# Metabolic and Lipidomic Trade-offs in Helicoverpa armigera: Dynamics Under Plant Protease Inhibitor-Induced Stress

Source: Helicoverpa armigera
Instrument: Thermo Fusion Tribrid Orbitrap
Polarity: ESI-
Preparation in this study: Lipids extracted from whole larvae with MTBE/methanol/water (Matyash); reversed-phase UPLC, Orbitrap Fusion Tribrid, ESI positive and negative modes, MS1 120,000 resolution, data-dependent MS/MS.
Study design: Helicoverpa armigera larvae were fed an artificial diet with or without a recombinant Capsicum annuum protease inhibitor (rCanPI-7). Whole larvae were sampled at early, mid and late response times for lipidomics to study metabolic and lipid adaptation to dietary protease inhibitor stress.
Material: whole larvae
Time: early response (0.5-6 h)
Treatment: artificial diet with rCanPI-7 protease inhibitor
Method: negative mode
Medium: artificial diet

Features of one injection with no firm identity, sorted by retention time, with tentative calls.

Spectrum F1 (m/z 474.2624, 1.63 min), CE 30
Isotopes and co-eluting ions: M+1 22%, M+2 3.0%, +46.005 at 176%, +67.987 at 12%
277.217: 1000 "C18H29O2-"
Interpretation: Likely the lipid LPE 18:3 (C23H42NO7P, [M-H]-).

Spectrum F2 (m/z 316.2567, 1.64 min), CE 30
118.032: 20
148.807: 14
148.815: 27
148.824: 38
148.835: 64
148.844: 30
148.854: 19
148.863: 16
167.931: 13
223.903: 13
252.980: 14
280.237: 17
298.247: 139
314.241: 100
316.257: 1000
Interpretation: Tentative composition C18H35O4-. What was isolated is the M+1 isotope of that ion.

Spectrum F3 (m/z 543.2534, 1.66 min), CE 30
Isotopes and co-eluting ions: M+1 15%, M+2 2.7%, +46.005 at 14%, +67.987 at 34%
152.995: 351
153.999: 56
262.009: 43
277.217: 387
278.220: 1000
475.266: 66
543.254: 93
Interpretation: Tentative composition C26H41NO9P-. What was isolated is the M+1 isotope of that ion.
